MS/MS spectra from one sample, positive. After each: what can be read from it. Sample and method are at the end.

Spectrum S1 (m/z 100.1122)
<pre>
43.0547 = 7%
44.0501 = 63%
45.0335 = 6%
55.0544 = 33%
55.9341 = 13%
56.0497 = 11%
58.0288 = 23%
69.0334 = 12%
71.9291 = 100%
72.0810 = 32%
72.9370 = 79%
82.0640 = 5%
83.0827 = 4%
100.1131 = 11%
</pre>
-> Ion C6H14N+, likely [M+H]+ of C6H13N; structure open. Much of the strong signal is not assigned to this ion.

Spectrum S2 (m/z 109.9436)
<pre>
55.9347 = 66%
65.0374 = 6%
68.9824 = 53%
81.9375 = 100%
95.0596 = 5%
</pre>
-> Reads as inorganic or metal-containing ion.

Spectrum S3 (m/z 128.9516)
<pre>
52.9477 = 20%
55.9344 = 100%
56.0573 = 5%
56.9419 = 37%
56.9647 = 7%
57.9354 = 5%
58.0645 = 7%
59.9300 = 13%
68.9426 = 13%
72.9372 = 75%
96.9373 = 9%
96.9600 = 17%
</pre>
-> Reads as inorganic or metal-containing ion.

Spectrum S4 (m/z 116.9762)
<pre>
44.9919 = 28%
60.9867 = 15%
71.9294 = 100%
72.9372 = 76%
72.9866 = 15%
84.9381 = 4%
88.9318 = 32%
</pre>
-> Reads as inorganic or metal-containing ion.

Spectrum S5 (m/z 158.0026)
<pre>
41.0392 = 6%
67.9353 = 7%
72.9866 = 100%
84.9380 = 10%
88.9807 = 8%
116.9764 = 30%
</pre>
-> Reads as inorganic or metal-containing ion.

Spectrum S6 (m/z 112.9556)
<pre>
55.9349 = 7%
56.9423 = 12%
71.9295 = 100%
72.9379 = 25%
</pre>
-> Reads as inorganic or metal-containing ion.

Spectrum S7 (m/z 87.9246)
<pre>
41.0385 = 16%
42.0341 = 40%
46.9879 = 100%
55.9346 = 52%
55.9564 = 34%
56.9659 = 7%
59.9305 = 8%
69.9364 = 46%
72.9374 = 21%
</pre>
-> Reads as inorganic or metal-containing ion.

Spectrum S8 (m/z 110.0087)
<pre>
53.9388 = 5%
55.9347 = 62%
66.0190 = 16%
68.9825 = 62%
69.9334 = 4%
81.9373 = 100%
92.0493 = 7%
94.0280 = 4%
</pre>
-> Reads as inorganic or metal-containing ion.

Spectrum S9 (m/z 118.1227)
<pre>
44.0499 = 100% = C2H6N+
45.0337 = 35% = C2H5O+
58.0652 = 84% = C3H8N+
59.0730 = 97%
62.9811 = 5%
68.9413 = 4%
70.0649 = 7% = C4H8N+
71.9297 = 15%
72.0807 = 72% = C4H10N+
72.9366 = 24%
73.9367 = 5%
74.0963 = 24% = C4H12N+
100.1119 = 53% = C6H14N+
118.1219 = 31% = C6H16NO+ precursor
</pre>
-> [M+H]+ of C6H15NO, probably N,N-Diethylethanolamine, CCN(CC)CCO. Class: Organonitrogen compounds.
Candidates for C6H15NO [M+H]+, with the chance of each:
  N,N-Diethylethanolamine, CCN(CC)CCO, p=0.79
  not listed, p=0.21

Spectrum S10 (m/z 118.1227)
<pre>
44.0500 = 84% = C2H6N+
45.0342 = 46% = C2H5O+
46.0655 = 8% = C2H8N+
58.0654 = 96% = C3H8N+
59.0734 = 100%
62.9829 = 10%
67.9354 = 13%
71.9295 = 10%
72.0809 = 77% = C4H10N+
72.9366 = 45%
73.9383 = 6%
74.0962 = 26% = C4H12N+
100.1119 = 57% = C6H14N+
118.1229 = 31% = C6H16NO+ precursor
</pre>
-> [M+H]+ of C6H15NO, probably N,N-Diethylethanolamine, CCN(CC)CCO. Class: Organonitrogen compounds.
Candidates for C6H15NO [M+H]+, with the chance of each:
  N,N-Diethylethanolamine, CCN(CC)CCO, p=0.79
  not listed, p=0.21

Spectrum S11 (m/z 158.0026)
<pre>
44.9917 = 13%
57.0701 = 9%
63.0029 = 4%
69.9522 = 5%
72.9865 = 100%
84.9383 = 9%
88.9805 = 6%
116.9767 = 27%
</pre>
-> Reads as inorganic or metal-containing ion.

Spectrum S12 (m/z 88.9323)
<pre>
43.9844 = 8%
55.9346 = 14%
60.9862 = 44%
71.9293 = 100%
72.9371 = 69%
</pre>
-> Reads as inorganic or metal-containing ion.

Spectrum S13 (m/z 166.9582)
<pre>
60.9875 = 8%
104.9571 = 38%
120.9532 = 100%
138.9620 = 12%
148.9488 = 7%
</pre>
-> Reads as inorganic or metal-containing ion.

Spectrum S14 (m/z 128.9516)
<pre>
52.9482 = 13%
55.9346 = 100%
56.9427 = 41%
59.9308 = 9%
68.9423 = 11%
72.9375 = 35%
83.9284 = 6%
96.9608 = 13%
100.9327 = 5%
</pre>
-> Reads as inorganic or metal-containing ion.

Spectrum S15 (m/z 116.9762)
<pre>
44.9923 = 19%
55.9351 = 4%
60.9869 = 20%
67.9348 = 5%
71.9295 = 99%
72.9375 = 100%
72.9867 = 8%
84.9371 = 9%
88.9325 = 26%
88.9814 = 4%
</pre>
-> Reads as inorganic or metal-containing ion.

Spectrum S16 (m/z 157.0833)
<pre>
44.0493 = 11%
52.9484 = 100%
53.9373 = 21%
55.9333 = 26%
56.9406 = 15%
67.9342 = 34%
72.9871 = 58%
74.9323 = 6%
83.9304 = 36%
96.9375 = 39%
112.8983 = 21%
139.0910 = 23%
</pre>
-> Reads as inorganic or metal-containing ion.

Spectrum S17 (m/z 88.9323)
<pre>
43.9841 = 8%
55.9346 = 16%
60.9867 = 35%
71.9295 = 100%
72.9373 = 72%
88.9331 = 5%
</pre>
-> Reads as inorganic or metal-containing ion.

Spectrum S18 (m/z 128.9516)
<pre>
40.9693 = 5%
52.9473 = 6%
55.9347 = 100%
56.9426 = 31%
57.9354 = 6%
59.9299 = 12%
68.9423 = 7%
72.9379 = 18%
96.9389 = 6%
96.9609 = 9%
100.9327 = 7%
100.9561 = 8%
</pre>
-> Reads as inorganic or metal-containing ion.

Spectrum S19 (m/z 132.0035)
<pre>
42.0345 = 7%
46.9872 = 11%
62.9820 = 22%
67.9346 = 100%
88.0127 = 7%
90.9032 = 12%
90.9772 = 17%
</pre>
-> Reads as inorganic or metal-containing ion.

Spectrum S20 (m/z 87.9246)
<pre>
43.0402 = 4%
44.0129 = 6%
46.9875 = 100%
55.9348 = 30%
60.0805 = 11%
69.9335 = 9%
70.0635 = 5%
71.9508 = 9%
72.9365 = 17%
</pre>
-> Reads as inorganic or metal-containing ion.

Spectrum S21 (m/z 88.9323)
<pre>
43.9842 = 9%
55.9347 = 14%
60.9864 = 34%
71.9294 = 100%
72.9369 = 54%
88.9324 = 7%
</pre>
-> Reads as inorganic or metal-containing ion.

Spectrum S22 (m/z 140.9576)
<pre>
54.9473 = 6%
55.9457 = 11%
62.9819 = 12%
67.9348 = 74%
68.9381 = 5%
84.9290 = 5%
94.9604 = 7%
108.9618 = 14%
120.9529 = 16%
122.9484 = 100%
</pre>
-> Reads as inorganic or metal-containing ion.

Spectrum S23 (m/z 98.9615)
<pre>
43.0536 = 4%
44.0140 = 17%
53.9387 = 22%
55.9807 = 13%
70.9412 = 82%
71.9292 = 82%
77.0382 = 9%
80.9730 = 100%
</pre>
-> Reads as inorganic or metal-containing ion.

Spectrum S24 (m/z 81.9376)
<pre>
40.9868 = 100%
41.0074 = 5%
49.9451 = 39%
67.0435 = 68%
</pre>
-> Reads as inorganic or metal-containing ion. This scan alone may not settle the call.

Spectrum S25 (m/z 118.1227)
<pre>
44.0502 = 100% = C2H6N+
45.0339 = 35% = C2H5O+
46.0659 = 8% = C2H8N+
55.9349 = 4%
58.0655 = 64% = C3H8N+
59.0735 = 88%
67.9351 = 10%
71.9294 = 17%
72.0811 = 67% = C4H10N+
72.9373 = 35%
74.0965 = 24% = C4H12N+
89.9405 = 5%
100.1121 = 53% = C6H14N+
118.1224 = 23% = C6H16NO+ precursor
</pre>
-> [M+H]+ of C6H15NO, probably N,N-Diethylethanolamine, CCN(CC)CCO. Class: Organonitrogen compounds.
Candidates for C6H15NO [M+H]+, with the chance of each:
  N,N-Diethylethanolamine, CCN(CC)CCO, p=0.78
  not listed, p=0.22

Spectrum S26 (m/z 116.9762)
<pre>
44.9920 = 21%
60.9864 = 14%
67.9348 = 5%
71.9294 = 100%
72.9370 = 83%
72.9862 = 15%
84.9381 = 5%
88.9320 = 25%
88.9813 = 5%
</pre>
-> Reads as inorganic or metal-containing ion.

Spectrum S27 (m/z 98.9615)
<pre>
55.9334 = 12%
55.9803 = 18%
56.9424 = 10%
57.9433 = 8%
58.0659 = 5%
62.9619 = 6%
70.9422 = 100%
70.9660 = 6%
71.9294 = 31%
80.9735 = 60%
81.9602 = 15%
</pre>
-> Reads as inorganic or metal-containing ion.

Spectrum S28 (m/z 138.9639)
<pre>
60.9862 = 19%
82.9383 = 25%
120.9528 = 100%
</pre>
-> Reads as inorganic or metal-containing ion.

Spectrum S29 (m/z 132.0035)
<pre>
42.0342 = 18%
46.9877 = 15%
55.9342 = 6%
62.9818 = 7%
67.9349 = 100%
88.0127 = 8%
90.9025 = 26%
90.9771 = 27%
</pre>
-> Reads as inorganic or metal-containing ion.

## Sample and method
Organism: Homo sapiens
MS platform: 6545 Q-TOF LC/MS
Study: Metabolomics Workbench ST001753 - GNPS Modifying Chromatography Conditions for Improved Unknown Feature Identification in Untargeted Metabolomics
Keywords: GNPS
Accession: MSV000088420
